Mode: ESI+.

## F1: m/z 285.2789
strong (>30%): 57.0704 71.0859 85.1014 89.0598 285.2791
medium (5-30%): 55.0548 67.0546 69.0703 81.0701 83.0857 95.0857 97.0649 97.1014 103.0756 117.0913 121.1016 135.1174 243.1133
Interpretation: Fragment formulas: 71.0859 C5H11+, 57.0704 C4H9+. [M+H]+ of C18H36O2; a weak lead is stearic acid, CCCCCCCCCCCCCCCCCC(=O)O or something close to it. Observed at 7.4 min.
Chance of each structure for C18H36O2 [M+H]+: stearic acid, CCCCCCCCCCCCCCCCCC(=O)O 0.51; ethyl hexadecanoate, CCCCCCCCCCCCCCCC(=O)OCC 0.06; not listed 0.43

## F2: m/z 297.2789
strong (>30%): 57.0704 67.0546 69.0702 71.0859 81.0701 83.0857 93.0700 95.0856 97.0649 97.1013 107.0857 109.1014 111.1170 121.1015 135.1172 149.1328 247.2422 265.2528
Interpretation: Losses from the precursor: CH4O to 265.2528. Main product ions: 247.2422 C18H31+, 135.1172 C10H15+, 69.0702 C5H9+. Tentatively the lipid FA 18:1 methyl ester (C19H36O2, [M+H]+). Observed at 7.7 min.

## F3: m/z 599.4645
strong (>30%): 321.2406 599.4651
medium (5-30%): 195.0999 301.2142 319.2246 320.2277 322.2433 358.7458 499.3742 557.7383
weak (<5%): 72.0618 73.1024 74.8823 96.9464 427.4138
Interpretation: Peaks explained: 321.2406 C18H34NaO3+, 319.2246 C18H32NaO3+, 195.0999 C9H16NaO3+. Likely formula C36H64O5 ([M+Na]+, ion C36H64NaO5+). Observed at 7.7 min.

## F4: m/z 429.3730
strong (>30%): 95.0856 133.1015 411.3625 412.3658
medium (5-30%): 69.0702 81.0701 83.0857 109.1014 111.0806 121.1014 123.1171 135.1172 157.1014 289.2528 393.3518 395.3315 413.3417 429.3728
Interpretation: Losses from the precursor: H2O to 411.3625, 2 H2O to 393.3518. Likely formula C29H48O2 ([M+H]+, ion C29H49O2+). Likely class: Steroids and steroid derivatives. Observed at 7.5 min.
Chance of each structure for C29H48O2 [M+H]+: 6alpha-hydroxystigmast-4-en-3-one, CCC(CCC(C)C1CCC2C3CC(O)C4=CC(=O)CCC4(C)C3CCC12C)C(C)C 0.13; CCC(CCC(C)C1CCC2C3C(=O)C=C4CC(O)CCC4(C)C3CCC12C)C(C)C 0.08; not listed 0.79

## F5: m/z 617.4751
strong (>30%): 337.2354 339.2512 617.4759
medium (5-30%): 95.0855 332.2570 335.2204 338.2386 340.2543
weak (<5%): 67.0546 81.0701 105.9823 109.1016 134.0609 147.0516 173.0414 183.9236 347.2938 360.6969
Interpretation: Assigned ions: 339.2512 C18H36NaO4+, 337.2354 C18H34NaO4+. Ion formula probably C36H66NaO6+. Observed at 7.6 min.

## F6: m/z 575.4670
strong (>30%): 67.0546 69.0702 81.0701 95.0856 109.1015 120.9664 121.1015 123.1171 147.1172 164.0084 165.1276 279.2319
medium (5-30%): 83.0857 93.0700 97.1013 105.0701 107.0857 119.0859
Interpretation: Ion formula probably C36H63O5+. This ion alone may not settle the call. Observed at 7.0 min.

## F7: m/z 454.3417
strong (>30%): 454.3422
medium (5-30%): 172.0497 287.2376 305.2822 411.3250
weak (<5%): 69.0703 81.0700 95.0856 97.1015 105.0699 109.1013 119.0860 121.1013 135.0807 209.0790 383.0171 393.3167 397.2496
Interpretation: Low-mass fragments fit 119.0860 C9H11+, 109.1013 C8H13+, 81.0700 C6H9+. Observed at 7.1 min.

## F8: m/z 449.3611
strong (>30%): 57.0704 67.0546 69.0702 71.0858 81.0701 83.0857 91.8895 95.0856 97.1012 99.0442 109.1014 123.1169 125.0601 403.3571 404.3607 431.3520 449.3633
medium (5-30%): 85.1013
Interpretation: Losses from the precursor: H2O to 431.3520, CH2O2 to 403.3571. Low-mass fragments fit 97.1012 C7H13+, 95.0856 C7H11+, 81.0701 C6H9+. Observed at 7.5 min.

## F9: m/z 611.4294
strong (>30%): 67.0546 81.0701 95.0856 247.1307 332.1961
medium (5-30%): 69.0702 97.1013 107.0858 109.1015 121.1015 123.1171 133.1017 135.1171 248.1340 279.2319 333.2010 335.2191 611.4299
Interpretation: Low-mass fragments fit 95.0856 C7H11+, 81.0701 C6H9+, 67.0546 C5H7+. Observed at 7.3 min.

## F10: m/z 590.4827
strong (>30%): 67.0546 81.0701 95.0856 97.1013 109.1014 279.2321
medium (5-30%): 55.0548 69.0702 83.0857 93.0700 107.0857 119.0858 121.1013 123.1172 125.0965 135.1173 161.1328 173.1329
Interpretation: Low-mass fragments fit 95.0856 C7H11+, 81.0701 C6H9+, 67.0546 C5H7+. Candidate ion formulas, none certain: C33H68NO5S+ (score 0.15, explains 100%). Observed at 7.2 min.

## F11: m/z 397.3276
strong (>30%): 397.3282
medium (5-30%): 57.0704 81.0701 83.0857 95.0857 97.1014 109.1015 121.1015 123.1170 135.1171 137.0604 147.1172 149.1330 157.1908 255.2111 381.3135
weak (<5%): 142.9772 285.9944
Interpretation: Low-mass fragments fit 109.1015 C8H13+, 95.0857 C7H11+, 81.0701 C6H9+. Observed at 7.2 min.

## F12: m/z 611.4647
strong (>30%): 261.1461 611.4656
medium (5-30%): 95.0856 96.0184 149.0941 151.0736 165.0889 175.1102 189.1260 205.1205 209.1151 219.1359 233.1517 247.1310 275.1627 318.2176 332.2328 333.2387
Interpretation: Low-mass fragments fit 95.0856 C7H11+. Candidate ion formulas, none certain: C37H64NaO5+ (score 0.12, explains 92%). Observed at 7.8 min.

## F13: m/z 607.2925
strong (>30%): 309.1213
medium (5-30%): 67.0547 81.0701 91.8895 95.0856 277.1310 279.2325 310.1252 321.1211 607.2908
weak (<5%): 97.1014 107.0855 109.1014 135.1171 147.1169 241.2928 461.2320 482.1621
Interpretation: Peaks explained: 321.1211 C14H17N4O5+, 277.1310 C13H17N4O3+. Ion formula probably C36H39N4O5+. Observed at 7.4 min.

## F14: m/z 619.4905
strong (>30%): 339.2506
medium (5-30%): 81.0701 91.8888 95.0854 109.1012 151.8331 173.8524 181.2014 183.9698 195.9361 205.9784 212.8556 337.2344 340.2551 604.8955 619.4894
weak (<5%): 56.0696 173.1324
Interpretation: Low-mass fragments fit 109.1012 C8H13+, 95.0854 C7H11+, 81.0701 C6H9+. Candidate ion formulas, none certain: C33H67N2O8+ (score 0.11, explains 42%). Observed at 7.8 min.

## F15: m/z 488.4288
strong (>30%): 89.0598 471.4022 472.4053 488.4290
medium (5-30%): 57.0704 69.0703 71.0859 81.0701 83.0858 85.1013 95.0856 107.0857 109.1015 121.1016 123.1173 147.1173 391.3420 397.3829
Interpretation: Losses from the precursor: NH3 to 471.4022. Low-mass fragments fit 107.0857 C8H11+, 89.0598 C4H9O2+, 71.0859 C5H11+. Often a marker: 89.0598 (polyethylene glycol unit); isomers are possible. Observed at 7.1 min.

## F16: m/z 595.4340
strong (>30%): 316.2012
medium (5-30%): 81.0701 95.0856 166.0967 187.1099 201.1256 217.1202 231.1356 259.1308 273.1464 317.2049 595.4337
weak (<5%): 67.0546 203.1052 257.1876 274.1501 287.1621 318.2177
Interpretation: Low-mass fragments fit 95.0856 C7H11+, 81.0701 C6H9+. Candidate ion formulas, none certain: C36H60NaO5+ (score 0.22, explains 89%). Observed at 7.2 min.

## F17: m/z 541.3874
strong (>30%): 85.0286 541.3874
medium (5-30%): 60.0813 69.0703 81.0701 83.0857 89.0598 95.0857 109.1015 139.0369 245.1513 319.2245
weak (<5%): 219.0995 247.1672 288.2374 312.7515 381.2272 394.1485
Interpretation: Low-mass fragments fit 95.0857 C7H11+, 85.0286 C4H5O2+, 83.0857 C6H11+. Often a marker: 85.0286 (the acylcarnitine marker); isomers are possible. Observed at 7.1 min.

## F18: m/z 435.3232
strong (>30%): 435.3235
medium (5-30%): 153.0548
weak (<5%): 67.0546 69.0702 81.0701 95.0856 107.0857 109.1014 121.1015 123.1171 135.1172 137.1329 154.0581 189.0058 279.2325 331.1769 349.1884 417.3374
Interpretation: The ion is C28H44NaO2+. This ion alone may not settle the call. Observed at 7.0 min.

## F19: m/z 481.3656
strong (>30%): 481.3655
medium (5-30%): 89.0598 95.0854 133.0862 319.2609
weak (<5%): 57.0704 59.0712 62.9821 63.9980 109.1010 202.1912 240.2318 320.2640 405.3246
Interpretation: Ion formula probably C30H50NaO3+. This ion alone may not settle the call. Observed at 7.0 min.

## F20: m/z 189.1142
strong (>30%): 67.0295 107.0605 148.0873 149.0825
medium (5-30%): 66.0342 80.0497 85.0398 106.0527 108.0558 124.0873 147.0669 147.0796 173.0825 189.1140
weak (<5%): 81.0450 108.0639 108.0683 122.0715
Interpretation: Ion formula probably C10H13N4+. This scan alone may not settle the call. Observed at 7.6 min.

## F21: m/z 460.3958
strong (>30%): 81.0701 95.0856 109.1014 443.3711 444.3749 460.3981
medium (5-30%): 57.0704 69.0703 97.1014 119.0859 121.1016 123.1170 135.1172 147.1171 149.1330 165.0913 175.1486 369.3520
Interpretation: Fragments: 443.3711 C30H51S+, 95.0856 C7H11+, 81.0701 C6H9+. Ion formula probably C30H54NS+. Observed at 7.2 min.

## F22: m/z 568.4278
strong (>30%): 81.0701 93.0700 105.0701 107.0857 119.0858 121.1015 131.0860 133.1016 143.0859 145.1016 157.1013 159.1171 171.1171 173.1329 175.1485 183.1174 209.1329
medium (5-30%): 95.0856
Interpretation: Low-mass fragments fit 145.1016 C11H13+, 133.1016 C10H13+, 119.0858 C9H11+. Candidate ion formulas, none certain: C36H59NO2P+ (score 0.15, explains 100%). Observed at 7.4 min.

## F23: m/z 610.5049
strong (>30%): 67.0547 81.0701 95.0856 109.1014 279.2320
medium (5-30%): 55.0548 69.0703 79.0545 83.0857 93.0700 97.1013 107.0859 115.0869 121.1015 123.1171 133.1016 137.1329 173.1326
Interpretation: Main product ions: 279.2320 C18H31O2+, 95.0856 C7H11+, 81.0701 C6H9+, 67.0547 C5H7+. Tentatively the lipid FA 36:4;O4 (C36H64O6, [M+NH4]+). Observed at 7.2 min.

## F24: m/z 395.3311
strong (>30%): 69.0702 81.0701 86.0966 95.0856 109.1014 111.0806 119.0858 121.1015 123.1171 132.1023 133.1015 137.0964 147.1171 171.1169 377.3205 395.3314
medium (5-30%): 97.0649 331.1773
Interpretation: Losses from the precursor: H2O to 377.3205. Low-mass fragments fit 132.1023 C6H14NO2+, 109.1014 C8H13+, 86.0966 C5H12N+. Often a marker: 86.0966 (leucine or isoleucine immonium); isomers are possible. Observed at 7.0 min.

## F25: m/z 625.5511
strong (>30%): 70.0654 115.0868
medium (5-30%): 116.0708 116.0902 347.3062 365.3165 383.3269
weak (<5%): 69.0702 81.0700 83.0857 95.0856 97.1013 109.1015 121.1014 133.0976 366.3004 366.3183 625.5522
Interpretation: Main product ions: 365.3165 C22H41N2O2+, 115.0868 C5H11N2O+, 70.0654 C4H8N+. Likely formula C37H72N2O5 ([M+H]+, ion C37H73N2O5+). Likely class: Carboxylic acids and derivatives. Observed at 7.1 min.
Chance of each structure for C37H72N2O5 [M+H]+: Ornithine-containing lipid, CC(C)CCCCCCCCCCCC(=O)OC(CCCCCCCCCCCC(C)C)CC(=O)NC(CCCN)C(=O)O 0.15; CCCCCCCCCCCCCCC(CC(=O)NC(CCCN)C(=O)O)OC(=O)CCCCCCCCCCCC(C)C (in silico) 0.06; CCCCCCCCCCCCCCC(=O)OC(CCCCCCCCCCCCCC)CC(=O)NC(CCCN)C(=O)O (in silico) 0.03; not listed 0.76

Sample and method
Organism: Homo sapiens
Instrument: Q Exactive
Preparation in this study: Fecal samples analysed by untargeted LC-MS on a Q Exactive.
Material: feces
Clinical group: inflammatory bowel disease
Project: IBD Stool Samples Metabolomics
